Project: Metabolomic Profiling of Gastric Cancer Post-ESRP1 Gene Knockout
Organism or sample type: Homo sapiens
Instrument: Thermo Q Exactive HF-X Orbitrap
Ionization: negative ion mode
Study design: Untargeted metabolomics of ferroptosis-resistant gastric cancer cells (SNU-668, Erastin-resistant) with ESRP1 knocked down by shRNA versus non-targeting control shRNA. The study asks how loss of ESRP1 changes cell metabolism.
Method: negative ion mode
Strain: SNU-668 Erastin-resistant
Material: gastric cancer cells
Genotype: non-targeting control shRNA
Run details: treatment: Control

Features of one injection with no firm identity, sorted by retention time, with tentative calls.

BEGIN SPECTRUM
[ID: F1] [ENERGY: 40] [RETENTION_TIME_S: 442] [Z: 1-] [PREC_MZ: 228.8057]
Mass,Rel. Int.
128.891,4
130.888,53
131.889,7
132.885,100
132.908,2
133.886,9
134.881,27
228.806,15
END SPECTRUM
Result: Reads as inorganic or metal-containing ion. Confidence 0.80.

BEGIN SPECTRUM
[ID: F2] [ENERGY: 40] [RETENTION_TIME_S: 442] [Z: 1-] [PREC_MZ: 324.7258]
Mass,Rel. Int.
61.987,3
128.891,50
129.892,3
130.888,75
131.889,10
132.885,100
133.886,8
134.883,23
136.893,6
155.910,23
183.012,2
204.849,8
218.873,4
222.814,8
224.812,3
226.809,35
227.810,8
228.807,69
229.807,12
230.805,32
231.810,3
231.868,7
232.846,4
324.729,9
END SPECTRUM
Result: Reads as inorganic or metal-containing ion. Confidence 0.80.

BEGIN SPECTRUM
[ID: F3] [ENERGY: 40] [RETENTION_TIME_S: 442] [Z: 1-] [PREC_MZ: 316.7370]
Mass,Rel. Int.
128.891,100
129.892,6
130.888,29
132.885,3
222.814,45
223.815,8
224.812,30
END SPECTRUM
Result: Reads as inorganic or metal-containing ion. Confidence 0.80.

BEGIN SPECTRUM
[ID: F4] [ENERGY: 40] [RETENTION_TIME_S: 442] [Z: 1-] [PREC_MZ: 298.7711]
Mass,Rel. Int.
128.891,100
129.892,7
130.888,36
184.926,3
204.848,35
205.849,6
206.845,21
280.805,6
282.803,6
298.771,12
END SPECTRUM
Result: Reads as inorganic or metal-containing ion. Confidence 0.80.

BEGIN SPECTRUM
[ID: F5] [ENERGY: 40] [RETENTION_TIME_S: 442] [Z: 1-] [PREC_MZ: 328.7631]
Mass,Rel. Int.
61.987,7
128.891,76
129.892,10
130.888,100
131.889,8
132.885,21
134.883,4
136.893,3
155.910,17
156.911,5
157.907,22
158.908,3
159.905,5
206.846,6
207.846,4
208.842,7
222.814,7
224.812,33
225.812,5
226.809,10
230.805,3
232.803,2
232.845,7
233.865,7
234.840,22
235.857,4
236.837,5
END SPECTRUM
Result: Reads as inorganic or metal-containing ion. Confidence 0.80.

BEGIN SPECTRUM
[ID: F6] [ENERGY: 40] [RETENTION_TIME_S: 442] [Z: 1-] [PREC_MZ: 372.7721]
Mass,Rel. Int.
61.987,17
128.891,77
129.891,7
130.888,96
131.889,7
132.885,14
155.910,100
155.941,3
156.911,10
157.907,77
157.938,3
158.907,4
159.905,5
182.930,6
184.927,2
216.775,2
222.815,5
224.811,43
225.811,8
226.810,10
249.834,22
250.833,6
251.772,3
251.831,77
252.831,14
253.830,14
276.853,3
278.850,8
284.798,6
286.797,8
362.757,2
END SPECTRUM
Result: Reads as inorganic or metal-containing ion. Confidence 0.80.

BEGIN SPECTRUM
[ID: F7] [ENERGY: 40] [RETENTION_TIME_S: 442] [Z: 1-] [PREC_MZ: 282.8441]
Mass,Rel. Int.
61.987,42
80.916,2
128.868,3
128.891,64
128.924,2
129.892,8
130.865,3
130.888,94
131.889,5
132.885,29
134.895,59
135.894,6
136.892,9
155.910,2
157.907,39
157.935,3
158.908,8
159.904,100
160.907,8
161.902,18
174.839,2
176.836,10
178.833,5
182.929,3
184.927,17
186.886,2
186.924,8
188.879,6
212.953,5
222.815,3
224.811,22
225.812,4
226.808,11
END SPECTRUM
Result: Reads as inorganic or metal-containing ion. Confidence 0.80.

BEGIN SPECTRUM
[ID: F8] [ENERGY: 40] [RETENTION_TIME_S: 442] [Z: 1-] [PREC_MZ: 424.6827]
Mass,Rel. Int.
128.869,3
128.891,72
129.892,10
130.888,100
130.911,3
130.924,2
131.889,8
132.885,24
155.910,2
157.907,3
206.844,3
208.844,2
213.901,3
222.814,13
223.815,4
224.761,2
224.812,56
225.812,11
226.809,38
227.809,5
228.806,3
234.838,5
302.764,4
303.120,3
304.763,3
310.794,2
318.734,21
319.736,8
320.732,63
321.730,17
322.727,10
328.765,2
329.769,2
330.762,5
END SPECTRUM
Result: Reads as inorganic or metal-containing ion. Confidence 0.80.
